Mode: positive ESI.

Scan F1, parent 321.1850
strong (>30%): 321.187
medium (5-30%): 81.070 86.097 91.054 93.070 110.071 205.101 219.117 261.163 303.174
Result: Neutral losses: H2O to 303.174, C2H4O2 to 261.163. Low-mass fragments fit 110.071 C5H8N3+, 93.070 C7H9+, 91.054 C7H7+, 86.097 C5H12N+, 81.070 C6H9+. It comes off at 240 s.

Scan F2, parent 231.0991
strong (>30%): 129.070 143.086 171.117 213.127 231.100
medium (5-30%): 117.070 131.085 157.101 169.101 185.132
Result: Low-mass fragments fit 131.085 C10H11+, 117.070 C9H9+. It comes off at 240 s.

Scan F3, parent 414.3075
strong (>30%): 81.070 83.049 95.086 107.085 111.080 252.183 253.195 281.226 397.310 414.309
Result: Low-mass fragments fit 111.080 C7H11O+, 107.085 C8H11+, 95.086 C7H11+, 83.049 C5H7O+, 81.070 C6H9+. It comes off at 242 s.

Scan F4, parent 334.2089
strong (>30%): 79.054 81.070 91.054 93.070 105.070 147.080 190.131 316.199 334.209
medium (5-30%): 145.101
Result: Ion formula C20H29O4+; adduct and structure open. What was isolated is the M+1 isotope of that ion. It comes off at 242 s.

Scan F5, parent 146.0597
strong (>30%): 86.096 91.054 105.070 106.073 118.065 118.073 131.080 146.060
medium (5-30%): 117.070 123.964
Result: Ion formula C9H8NO+; adduct and structure open. May be an in-source fragment. It comes off at 242 s.

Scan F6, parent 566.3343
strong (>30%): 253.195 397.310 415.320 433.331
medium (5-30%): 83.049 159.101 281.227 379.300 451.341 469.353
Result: Ion formula C27H52NO9S+; adduct and structure open. It comes off at 243 s.

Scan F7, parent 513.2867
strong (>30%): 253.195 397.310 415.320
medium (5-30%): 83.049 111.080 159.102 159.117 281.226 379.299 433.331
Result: [M+H-2H2O]+ of C27H48O9S; a weak lead is 5beta-scymnol sulfate, CC(CCC(O)C(CO)COS(=O)(=O)O)C1CCC2C3C(O)CC4CC(O)CCC4(C)C3CC(O)C12C or something close to it. It comes off at 244 s.
Annotated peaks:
433.331 C27H45O4+ loss of SO3
415.320 C27H43O3+ loss of H2O4S
281.226 C21H29+
253.195 C19H25+
159.117 C12H15+
159.102 C8H15O3+
111.080 C7H11O+
83.049 C5H7O+
Candidates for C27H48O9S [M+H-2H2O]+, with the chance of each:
5beta-scymnol sulfate, CC(CCC(O)C(CO)COS(=O)(=O)O)C1CCC2C3C(O)CC4CC(O)CCC4(C)C3CC(O)C12C, p=0.39
something else, p=0.61

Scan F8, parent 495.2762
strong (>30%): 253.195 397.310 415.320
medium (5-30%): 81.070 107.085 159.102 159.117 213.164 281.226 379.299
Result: Likely formula C27H46O8S ([M+H-2H2O]+, ion C27H43O6S+). It comes off at 244 s.
Annotated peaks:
415.320 C27H43O3+ loss of SO3
397.310 C27H41O2+ loss of H2O4S
281.226 C21H29+
253.195 C19H25+
213.164 C16H21+
159.117 C12H15+
159.102 C8H15O3+
107.085 C8H11+
81.070 C6H9+
Candidates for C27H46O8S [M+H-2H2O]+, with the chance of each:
CC(CCC1OCC1COS(=O)(=O)O)C1CCC2C3C(O)CC4CC(O)CCC4(C)C3CC(O)C12C (in silico), p=0.08
CC(COS(=O)(=O)O)C(=O)CCC(C)C1CCC2C3C(O)CC4CC(O)CCC4(C)C3CC(O)C12C (in silico), p=0.03
something else, p=0.89

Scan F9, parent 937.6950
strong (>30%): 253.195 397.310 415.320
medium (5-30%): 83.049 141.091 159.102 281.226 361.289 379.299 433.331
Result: Low-mass fragments fit 159.102 C8H15O3+, 141.091 C8H13O2+, 83.049 C5H7O+. It comes off at 244 s.

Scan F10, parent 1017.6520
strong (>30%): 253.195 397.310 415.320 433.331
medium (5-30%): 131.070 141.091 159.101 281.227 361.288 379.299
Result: Low-mass fragments fit 159.101 C8H15O3+, 141.091 C8H13O2+, 131.070 C6H11O3+. It comes off at 245 s.

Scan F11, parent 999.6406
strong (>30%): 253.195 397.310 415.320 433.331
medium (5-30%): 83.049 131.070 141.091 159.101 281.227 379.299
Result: Low-mass fragments fit 159.101 C8H15O3+, 141.091 C8H13O2+, 131.070 C6H11O3+, 83.049 C5H7O+. It comes off at 245 s.

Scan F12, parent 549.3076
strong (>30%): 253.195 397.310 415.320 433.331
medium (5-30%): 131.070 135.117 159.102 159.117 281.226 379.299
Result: Likely formula C27H48O9S ([M+H]+, ion C27H49O9S+). It comes off at 246 s.

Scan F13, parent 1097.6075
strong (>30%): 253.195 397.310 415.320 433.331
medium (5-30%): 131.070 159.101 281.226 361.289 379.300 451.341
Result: Ion formula probably C54H97O18S2+. This ion alone may not settle the call. It comes off at 247 s.
Annotated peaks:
433.331 C27H45O4+
415.320 C27H43O3+
397.310 C27H41O2+
379.300 C27H39O+
361.289 C27H37+
281.226 C21H29+
253.195 C19H25+
159.101 C8H15O3+
131.070 C6H11O3+

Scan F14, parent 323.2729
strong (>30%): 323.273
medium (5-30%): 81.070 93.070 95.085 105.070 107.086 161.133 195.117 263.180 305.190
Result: Ion formula probably C24H35+. The call may need more than this one scan. It comes off at 248 s.
Annotated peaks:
323.273 C24H35+ precursor
195.117 C15H15+ loss of C9H20
161.133 C12H17+ loss of C12H18
107.086 C8H11+
105.070 C8H9+
95.085 C7H11+
93.070 C7H9+
81.070 C6H9+

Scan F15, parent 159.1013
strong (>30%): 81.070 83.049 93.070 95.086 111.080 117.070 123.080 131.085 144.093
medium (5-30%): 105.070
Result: Ion formula C8H15O3+; adduct and structure open. It comes off at 248 s.
Annotated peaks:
123.080 C8H11O+ loss of 2 H2O
111.080 C7H11O+ loss of CH4O2
105.070 C8H9+ loss of 3 H2O
95.086 C7H11+ loss of CH2O2 + H2O
93.070 C7H9+ loss of CH6O3
83.049 C5H7O+ loss of C3H8O2
81.070 C6H9+ loss of C2H6O3
Candidates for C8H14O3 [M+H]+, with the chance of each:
[3-(hydroxymethyl)-7-oxabicyclo[2.2.1]heptan-2-yl]methanol, OCC1C2CCC(O2)C1CO, p=0.11
something else, p=0.89

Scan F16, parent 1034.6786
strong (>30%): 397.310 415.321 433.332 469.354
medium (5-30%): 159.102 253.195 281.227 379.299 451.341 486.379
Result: Low-mass fragments fit 159.102 C8H15O3+. It comes off at 248 s.

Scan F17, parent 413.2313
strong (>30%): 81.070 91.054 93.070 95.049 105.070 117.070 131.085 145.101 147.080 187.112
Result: Ion formula probably C25H33O5+. It comes off at 248 s.
Annotated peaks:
187.112 C13H15O+
147.080 C10H11O+
145.101 C11H13+
131.085 C10H11+
117.070 C9H9+
105.070 C8H9+
95.049 C6H7O+
93.070 C7H9+
91.054 C7H7+
81.070 C6H9+

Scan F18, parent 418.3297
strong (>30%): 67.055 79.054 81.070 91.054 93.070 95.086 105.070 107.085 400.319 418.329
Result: Ion formula C26H44NO3+; adduct and structure open. It comes off at 249 s.
Annotated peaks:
418.329 C26H44NO3+ precursor
107.085 C8H11+
105.070 C8H9+
95.086 C7H11+
93.070 C7H9+
91.054 C7H7+
81.070 C6H9+
79.054 C6H7+
67.055 C5H7+
Candidates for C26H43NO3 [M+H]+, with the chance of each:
1alpha,25-dihydroxy-23-azavitamin D3, C=C1C(=CC=C2CCCC3(C)C2CCC3C(C)CNCC(C)(C)O)CC(O)CC1O, p=0.10
something else, p=0.90

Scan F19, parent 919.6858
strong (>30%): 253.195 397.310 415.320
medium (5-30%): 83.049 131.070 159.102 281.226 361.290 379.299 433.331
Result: Low-mass fragments fit 159.102 C8H15O3+, 131.070 C6H11O3+, 83.049 C5H7O+. It comes off at 250 s.

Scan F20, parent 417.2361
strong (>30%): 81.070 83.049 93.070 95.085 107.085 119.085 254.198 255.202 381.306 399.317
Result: Low-mass fragments fit 119.085 C9H11+, 107.085 C8H11+, 95.085 C7H11+, 93.070 C7H9+, 83.049 C5H7O+, 81.070 C6H9+. It comes off at 252 s.

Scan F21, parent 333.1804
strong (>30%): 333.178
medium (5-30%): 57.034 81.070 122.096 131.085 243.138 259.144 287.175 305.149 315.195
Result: Neutral losses: C2H4 to 305.149, CH2O2 to 287.175. Tentative formulas, best first: C18H25N2O4+ 0.84. Top candidate: [M+H]+ of C18H24N2O4. If C18H25N2O4+: fragment formulas: 305.149 C16H21N2O4+, 287.175 C17H23N2O2+, 259.144 C15H19N2O2+, 243.138 C16H19O2+, 131.085 C10H11+, 122.096 C8H12N+, 81.070 C6H9+, 57.034 C3H5O+. It comes off at 252 s.

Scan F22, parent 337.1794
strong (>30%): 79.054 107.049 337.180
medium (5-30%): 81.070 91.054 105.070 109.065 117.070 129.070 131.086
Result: Low-mass fragments fit 131.086 C10H11+, 129.070 C10H9+, 117.070 C9H9+, 109.065 C7H9O+, 107.049 C7H7O+, 105.070 C8H9+, 91.054 C7H7+, 81.070 C6H9+, 79.054 C6H7+. Tentative formulas, best first: C14H29N2O5S+ 0.21. It comes off at 252 s.

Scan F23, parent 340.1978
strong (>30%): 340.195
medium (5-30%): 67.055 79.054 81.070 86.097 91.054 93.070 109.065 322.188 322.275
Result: Neutral losses: H2O to 322.188. Low-mass fragments fit 109.065 C7H9O+, 93.070 C7H9+, 91.054 C7H7+, 86.097 C5H12N+, 81.070 C6H9+, 79.054 C6H7+, 67.055 C5H7+. It comes off at 253 s.

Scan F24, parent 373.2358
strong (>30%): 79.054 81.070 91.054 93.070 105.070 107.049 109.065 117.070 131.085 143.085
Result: Likely formula C23H32O4 ([M+H]+, ion C23H33O4+). It comes off at 254 s.
Annotated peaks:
143.085 C11H11+
131.085 C10H11+
117.070 C9H9+
109.065 C7H9O+
107.049 C7H7O+
105.070 C8H9+
93.070 C7H9+
91.054 C7H7+
81.070 C6H9+
79.054 C6H7+
Candidates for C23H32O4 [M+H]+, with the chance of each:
Prorenoate, CC12CCC(=O)C=C1C1CC1C1C2CCC2(C)C1CCC2(O)CCC(=O)O, p=0.08
CCC=CCC(O)C=CC=CCC=CC=CC(C=O)CC=CCCOC=O, p=0.06
something else, p=0.86

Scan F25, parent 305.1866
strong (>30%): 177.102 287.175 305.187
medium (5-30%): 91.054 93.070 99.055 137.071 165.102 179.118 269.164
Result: Ion formula probably C17H25N2O3+. It comes off at 255 s.
Annotated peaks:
305.187 C17H25N2O3+ precursor
287.175 C17H23N2O2+ loss of H2O
269.164 C17H21N2O+ loss of 2 H2O
179.118 C10H15N2O+ loss of C7H10O2
177.102 C10H13N2O+ loss of C7H12O2
165.102 C9H13N2O+ loss of C8H12O2
137.071 C7H9N2O+ loss of C10H16O2
99.055 C4H7N2O+
93.070 C7H9+
91.054 C7H7+

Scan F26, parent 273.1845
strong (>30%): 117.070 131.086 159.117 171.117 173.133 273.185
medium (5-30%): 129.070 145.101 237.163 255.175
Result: Tentatively the lipid FA 18:5;O (C18H26O3, [M+H-H2O]+). It comes off at 256 s.
Annotated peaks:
273.185 C18H25O2+ precursor
255.175 C18H23O+ loss of H2O
237.163 C18H21+ loss of 2 H2O
173.133 C13H17+ loss of C5H8O2
171.117 C13H15+ loss of C5H10O2
159.117 C12H15+ loss of C6H10O2
145.101 C11H13+ loss of C7H12O2
131.086 C10H11+ loss of C8H14O2
129.070 C10H9+ loss of C8H16O2
117.070 C9H9+ loss of C9H16O2

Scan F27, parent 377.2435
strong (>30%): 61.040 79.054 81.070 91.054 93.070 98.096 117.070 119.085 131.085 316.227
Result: Ion formula probably C21H33N2O4+. It comes off at 256 s.
Annotated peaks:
316.227 C20H30NO2+ loss of CH3NO2
131.085 C10H11+
119.085 C9H11+
117.070 C9H9+
98.096 C6H12N+
93.070 C7H9+
91.054 C7H7+
81.070 C6H9+
79.054 C6H7+

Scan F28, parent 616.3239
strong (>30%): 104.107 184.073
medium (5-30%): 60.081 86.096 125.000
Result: Tentatively the lipid LPC 22:6;O3 (C30H50NO10P, [M+H]+). It comes off at 257 s.
Annotated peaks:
184.073 C5H15NO4P+
125.000 C2H6O4P+
104.107 C5H14NO+
86.096 C5H12N+
60.081 C3H10N+

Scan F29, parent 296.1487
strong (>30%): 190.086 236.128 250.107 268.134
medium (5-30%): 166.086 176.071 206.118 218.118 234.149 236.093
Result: Ion formula probably C15H22NO5+. It comes off at 257 s.
Annotated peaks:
250.107 C13H16NO4+ loss of C2H6O
236.128 C13H18NO3+ loss of C2H4O2
234.149 C14H20NO2+ loss of CH2O3
218.118 C13H16NO2+ loss of C2H6O3
206.118 C12H16NO2+ loss of C3H6O3
190.086 C11H12NO2+ loss of C4H10O3
176.071 C10H10NO2+ loss of C5H12O3
166.086 C9H12NO2+ loss of C6H10O3

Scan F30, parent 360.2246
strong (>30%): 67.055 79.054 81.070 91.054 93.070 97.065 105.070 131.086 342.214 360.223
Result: Ion formula C22H31O4+; adduct and structure open. What was isolated is the M+1 isotope of that ion. It comes off at 258 s.

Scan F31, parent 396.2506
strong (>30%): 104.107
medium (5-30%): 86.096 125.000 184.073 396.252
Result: Likely formula C18H38NO6P ([M+H]+, ion C18H39NO6P+). It comes off at 259 s.
Annotated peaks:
396.252 C18H39NO6P+ precursor
184.073 C5H15NO4P+
125.000 C2H6O4P+
104.107 C5H14NO+
86.096 C5H12N+

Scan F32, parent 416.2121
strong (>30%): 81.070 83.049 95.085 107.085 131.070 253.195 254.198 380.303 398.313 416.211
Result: Low-mass fragments fit 131.070 C6H11O3+, 107.085 C8H11+, 95.085 C7H11+, 83.049 C5H7O+, 81.070 C6H9+. It comes off at 263 s.

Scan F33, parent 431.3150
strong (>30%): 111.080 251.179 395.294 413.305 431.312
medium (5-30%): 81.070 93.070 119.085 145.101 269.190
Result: Ion formula C27H43O4+; adduct and structure open. It comes off at 263 s.
Annotated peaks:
431.312 C27H43O4+ precursor
413.305 C27H41O3+ loss of H2O
395.294 C27H39O2+ loss of 2 H2O
269.190 C19H25O+ loss of C8H18O3
145.101 C11H13+
119.085 C9H11+
111.080 C7H11O+
93.070 C7H9+
81.070 C6H9+

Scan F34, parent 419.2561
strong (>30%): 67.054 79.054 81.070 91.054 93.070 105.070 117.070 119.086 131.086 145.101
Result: Low-mass fragments fit 145.101 C11H13+, 131.086 C10H11+, 119.086 C9H11+, 117.070 C9H9+, 105.070 C8H9+, 93.070 C7H9+, 91.054 C7H7+, 81.070 C6H9+, 79.054 C6H7+, 67.054 C5H7+. It comes off at 264 s.

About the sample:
Source given for the study: environmental samples
Instrument: Q Exactive
Preparation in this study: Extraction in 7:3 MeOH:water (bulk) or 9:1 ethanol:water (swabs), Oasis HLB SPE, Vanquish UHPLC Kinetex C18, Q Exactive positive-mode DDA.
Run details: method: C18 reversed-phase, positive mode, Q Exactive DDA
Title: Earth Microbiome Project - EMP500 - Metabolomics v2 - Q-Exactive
